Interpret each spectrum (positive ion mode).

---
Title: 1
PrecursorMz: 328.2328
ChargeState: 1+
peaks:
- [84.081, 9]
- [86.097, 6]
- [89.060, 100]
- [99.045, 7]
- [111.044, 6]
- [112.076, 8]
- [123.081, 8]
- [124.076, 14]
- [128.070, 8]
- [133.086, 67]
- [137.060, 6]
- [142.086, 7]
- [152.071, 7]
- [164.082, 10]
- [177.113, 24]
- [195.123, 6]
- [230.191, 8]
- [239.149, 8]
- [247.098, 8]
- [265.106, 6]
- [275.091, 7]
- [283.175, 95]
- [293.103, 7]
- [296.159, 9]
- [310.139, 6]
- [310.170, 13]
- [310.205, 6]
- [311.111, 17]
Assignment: Mass differences fit C2H7N to 283.175. Tentatively CCOCCOCCOCCOCCOCCOCCO (C14H30O7, [M+NH4]+). Class: Organooxygen compounds. Retention time: 186 s.
Chance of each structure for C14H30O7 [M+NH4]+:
  CCOCCOCCOCCOCCOCCOCCO, p=0.56
  something else, p=0.44

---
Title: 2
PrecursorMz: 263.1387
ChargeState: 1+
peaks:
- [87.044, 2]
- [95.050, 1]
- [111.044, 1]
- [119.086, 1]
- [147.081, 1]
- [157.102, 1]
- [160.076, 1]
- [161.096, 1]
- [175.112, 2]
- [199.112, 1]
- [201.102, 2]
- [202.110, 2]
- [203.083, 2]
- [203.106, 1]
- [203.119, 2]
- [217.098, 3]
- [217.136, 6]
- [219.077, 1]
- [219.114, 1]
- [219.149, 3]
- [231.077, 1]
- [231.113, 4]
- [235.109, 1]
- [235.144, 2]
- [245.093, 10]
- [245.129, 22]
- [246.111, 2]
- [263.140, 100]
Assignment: Mass differences fit H2O to 245.129, CH4O to 231.113, CO2 to 219.149, C2H6O to 217.098. Best ion formula, uncertain: C14H19N2O3+. Retention time: 187 s.

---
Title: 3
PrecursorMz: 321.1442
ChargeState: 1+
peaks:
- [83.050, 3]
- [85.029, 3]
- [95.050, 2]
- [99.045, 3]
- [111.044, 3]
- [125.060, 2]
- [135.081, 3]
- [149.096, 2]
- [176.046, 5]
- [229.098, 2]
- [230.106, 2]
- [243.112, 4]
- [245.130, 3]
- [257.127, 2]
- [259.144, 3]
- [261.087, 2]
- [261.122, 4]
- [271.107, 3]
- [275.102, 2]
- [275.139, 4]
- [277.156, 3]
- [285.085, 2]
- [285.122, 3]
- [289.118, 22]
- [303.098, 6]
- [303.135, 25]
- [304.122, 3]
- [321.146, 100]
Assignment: Mass differences fit CH4O to 289.118, CH2O2 to 275.139, C2H6O to 275.102, C2H4O2 to 261.122. Ion formula C16H21N2O5+; adduct and structure open. Retention time: 192 s.

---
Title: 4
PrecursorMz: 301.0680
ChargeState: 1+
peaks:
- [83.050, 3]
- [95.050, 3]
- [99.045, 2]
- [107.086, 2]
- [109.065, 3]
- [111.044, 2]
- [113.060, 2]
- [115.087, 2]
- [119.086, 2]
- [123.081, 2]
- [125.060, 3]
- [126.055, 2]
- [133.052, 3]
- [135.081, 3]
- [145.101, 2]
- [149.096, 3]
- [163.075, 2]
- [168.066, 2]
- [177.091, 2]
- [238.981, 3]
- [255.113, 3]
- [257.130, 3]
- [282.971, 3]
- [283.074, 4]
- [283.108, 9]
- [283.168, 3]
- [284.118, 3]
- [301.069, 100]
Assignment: Low-mass fragments fit 126.055 C6H8NO2+, 125.060 C7H9O2+, 109.065 C7H9O+, 107.086 C8H11+, 95.050 C6H7O+. No confident formula. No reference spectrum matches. Retention time: 211 s.

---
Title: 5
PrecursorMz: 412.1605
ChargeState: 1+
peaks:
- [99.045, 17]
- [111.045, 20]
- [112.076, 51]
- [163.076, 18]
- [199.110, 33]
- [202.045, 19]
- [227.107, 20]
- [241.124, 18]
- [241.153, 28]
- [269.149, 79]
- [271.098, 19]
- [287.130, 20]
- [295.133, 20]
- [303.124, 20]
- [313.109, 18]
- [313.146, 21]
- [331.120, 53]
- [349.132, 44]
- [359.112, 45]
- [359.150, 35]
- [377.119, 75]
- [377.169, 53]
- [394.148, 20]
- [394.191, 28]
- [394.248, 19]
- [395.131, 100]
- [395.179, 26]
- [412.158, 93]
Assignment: Ion formula C19H26NO9+; adduct and structure open. A better scan would help confirm this. Retention time: 217 s.

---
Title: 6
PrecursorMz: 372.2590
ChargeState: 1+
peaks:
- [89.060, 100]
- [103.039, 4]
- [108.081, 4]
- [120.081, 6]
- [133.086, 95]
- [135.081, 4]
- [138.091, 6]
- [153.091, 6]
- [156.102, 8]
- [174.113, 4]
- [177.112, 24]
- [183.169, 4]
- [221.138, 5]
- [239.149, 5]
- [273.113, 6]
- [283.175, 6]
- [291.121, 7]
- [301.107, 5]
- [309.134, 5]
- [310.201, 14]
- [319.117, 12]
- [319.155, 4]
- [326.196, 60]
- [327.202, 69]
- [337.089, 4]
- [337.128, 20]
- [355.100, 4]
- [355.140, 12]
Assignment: Mass differences fit C2H7N to 327.202. Ion C16H38NO8+, likely [M+NH4]+ of C16H34O8; structure open. Class: Organooxygen compounds. A better scan would help confirm this. Retention time: 218 s.
Chance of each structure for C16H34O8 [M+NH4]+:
  CCOCCOCCOCCOCCOCCOCCOCCO, p=0.16
  something else, p=0.84

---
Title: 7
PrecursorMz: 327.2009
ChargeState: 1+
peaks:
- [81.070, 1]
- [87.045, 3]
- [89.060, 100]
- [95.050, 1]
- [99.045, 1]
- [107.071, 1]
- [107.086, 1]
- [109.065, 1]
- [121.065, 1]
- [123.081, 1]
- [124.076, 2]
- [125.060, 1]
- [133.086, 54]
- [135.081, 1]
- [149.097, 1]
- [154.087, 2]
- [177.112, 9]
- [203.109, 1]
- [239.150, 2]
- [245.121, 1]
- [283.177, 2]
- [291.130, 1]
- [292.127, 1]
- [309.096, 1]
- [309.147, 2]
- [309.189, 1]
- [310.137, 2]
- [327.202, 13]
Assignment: Tentatively heptaethylene glycol, OCCOCCOCCOCCOCCOCCOCCO or a related isomer (C14H30O8, [M+H]+). Retention time: 219 s.
Chance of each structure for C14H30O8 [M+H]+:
  heptaethylene glycol, OCCOCCOCCOCCOCCOCCOCCO, p=0.14
  something else, p=0.86

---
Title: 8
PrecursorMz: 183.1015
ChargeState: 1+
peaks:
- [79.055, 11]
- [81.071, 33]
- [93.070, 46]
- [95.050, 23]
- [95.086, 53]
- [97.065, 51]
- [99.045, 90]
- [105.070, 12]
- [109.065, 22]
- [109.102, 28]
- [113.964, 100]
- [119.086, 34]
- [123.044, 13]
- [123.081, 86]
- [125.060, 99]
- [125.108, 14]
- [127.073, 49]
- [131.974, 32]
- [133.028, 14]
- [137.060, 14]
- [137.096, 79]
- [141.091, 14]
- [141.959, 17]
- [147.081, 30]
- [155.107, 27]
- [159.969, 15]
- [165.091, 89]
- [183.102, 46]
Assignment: Mass differences fit H2O to 165.091, 2 H2O to 147.081, CH2O2 to 137.096, CH2O2 + H2O to 119.086. Ion C10H15O3+, likely [M+H]+ of C10H14O3; structure open. Retention time: 220 s.

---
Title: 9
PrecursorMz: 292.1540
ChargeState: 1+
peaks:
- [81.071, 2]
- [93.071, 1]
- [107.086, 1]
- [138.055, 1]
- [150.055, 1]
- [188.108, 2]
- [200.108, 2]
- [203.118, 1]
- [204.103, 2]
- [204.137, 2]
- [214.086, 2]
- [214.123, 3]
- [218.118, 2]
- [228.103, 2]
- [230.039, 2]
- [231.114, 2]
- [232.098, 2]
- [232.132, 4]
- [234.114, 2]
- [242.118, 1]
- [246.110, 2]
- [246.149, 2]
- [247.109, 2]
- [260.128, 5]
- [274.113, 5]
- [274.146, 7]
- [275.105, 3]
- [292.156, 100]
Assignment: Mass differences fit CH4O to 260.128, CH2O2 to 246.149, C2H4O2 to 232.132. Ion C16H22NO4+, likely [M+H]+ of C16H21NO4; structure open. Retention time: 222 s.

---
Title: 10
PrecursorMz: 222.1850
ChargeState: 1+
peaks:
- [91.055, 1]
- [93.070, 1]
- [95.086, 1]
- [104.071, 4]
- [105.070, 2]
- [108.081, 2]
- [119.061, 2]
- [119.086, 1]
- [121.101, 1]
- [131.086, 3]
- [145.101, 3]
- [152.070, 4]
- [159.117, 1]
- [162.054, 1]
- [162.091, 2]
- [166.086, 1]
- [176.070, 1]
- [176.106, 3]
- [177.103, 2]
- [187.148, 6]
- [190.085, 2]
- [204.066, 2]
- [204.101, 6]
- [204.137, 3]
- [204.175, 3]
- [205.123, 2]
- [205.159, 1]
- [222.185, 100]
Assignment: Mass differences fit NH3 to 205.159, H2O to 204.175, H2O + NH3 to 187.148. Ion formula C14H24NO+; adduct and structure open. Retention time: 223 s.

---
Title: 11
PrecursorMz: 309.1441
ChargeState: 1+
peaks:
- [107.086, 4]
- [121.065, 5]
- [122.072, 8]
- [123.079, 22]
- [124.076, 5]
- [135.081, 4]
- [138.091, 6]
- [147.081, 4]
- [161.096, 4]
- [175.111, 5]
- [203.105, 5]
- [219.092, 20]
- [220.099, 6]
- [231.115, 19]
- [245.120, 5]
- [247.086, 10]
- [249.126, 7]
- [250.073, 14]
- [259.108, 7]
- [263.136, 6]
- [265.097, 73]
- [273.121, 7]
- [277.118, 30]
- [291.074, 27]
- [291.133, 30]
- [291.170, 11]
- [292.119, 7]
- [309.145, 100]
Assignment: Mass differences fit H2O to 291.133, CH4O to 277.118. Ion formula C15H21N2O5+; adduct and structure open. A better scan would help confirm this. Retention time: 223 s.

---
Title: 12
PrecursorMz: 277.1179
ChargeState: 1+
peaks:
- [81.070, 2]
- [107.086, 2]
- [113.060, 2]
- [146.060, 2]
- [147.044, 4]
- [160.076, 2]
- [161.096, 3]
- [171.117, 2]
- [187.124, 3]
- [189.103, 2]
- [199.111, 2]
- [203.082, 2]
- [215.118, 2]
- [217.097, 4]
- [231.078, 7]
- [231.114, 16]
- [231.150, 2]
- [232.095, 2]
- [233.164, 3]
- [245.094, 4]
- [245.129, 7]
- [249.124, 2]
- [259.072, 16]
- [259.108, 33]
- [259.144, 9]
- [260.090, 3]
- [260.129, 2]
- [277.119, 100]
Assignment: Mass differences fit H2O to 259.108, C2H4O2 to 217.097. Ion formula C14H17N2O4+; adduct and structure open. Retention time: 225 s.

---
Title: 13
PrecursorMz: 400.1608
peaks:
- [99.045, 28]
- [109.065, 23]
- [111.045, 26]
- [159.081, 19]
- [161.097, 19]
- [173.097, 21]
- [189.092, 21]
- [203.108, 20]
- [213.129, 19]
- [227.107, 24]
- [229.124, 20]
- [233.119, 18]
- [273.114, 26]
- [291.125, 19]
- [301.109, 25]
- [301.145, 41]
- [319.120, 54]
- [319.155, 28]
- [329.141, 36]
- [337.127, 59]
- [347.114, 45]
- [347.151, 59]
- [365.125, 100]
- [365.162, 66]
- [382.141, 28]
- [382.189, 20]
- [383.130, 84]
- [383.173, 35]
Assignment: Mass differences fit H2O + NH3 to 365.125. Ion formula C18H26NO9+; adduct and structure open. A better scan would help confirm this. Retention time: 236 s.

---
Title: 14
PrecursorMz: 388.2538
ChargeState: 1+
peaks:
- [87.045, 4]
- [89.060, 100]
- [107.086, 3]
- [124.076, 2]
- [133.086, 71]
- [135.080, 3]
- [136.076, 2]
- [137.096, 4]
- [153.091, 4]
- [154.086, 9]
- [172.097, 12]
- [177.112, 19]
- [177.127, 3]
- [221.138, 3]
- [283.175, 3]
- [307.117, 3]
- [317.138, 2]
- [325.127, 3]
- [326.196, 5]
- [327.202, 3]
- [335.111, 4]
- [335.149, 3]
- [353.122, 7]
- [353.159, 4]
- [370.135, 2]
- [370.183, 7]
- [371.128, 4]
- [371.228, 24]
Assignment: Mass differences fit NH3 to 371.228. Likely Octaethylene glycol, OCCOCCOCCOCCOCCOCCOCCOCCO (C16H34O9, [M+NH4]+). Class: Organooxygen compounds. Retention time: 238 s.
Chance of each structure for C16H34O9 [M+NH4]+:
  Octaethylene glycol, OCCOCCOCCOCCOCCOCCOCCOCCO, p=0.88
  something else, p=0.12

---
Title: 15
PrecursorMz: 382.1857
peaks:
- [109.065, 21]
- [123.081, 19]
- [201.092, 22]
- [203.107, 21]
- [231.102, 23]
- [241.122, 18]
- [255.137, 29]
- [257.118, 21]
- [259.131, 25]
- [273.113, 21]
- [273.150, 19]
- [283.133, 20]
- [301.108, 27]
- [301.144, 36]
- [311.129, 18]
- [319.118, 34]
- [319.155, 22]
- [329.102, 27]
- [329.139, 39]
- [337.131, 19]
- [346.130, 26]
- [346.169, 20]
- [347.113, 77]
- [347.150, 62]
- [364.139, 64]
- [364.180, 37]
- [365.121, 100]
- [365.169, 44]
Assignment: Mass differences fit H2O + NH3 to 347.150. Best ion formula, uncertain: C19H28NO7+. Retention time: 239 s.

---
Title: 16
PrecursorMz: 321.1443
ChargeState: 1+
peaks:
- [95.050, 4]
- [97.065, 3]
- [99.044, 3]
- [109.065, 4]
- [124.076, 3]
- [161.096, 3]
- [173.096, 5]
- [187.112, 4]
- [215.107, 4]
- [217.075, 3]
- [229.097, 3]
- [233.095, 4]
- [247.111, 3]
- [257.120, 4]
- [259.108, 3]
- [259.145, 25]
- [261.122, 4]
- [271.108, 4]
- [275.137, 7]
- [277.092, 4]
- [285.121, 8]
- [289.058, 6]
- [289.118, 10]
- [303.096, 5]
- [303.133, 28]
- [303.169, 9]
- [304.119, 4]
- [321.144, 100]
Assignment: Mass differences fit NH3 to 304.119, H2O to 303.133, CH4O to 289.118. Ion C16H21N2O5+, likely [M+H]+ of C16H20N2O5; structure open. Retention time: 239 s.

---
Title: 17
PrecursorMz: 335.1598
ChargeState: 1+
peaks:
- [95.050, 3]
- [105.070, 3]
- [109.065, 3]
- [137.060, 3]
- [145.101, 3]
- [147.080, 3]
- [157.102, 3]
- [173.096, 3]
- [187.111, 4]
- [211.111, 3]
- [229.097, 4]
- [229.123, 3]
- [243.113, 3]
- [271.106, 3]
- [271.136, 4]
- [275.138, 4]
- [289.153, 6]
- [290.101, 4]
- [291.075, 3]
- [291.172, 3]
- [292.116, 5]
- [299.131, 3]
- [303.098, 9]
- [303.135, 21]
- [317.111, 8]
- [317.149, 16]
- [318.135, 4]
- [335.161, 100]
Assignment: Mass differences fit NH3 to 318.135, H2O to 317.149, CH4O to 303.135. Best ion formula, uncertain: C17H23N2O5+. Retention time: 242 s.

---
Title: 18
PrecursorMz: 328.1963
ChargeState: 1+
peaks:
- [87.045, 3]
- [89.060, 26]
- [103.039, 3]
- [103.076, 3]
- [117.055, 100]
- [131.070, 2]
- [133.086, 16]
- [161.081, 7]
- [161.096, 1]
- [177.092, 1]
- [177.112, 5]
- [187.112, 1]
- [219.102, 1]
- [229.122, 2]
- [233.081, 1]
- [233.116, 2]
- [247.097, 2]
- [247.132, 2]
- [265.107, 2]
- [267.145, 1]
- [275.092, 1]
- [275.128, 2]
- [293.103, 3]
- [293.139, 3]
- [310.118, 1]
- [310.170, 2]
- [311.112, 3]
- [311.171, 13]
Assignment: Mass differences fit NH3 to 311.171. Tentatively COC(=O)COCCOCCOCCOCCOCCO or a related isomer (C13H26O8, [M+NH4]+). Retention time: 243 s.
Chance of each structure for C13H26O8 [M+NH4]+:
  COC(=O)COCCOCCOCCOCCOCCO, p=0.24
  something else, p=0.76

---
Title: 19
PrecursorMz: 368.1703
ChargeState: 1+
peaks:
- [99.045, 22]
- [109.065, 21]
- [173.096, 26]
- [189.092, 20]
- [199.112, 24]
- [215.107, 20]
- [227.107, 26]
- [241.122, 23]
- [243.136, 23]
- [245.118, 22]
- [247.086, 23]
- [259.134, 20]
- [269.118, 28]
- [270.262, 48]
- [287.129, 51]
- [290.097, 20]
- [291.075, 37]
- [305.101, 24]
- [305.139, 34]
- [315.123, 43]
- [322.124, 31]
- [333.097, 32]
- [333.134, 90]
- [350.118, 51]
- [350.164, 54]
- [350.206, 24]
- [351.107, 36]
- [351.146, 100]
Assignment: Mass differences fit H2O + NH3 to 333.134. Low-mass fragments fit 109.065 C7H9O+, 99.045 C5H7O2+. No confident formula. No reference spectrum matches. Retention time: 243 s.

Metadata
Source given for the study: environmental samples
Instrument: Q Exactive
Preparation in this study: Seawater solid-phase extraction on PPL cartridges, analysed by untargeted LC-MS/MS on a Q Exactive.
Material: coastal sea water DOM
Extract: PPL solid-phase extraction
Data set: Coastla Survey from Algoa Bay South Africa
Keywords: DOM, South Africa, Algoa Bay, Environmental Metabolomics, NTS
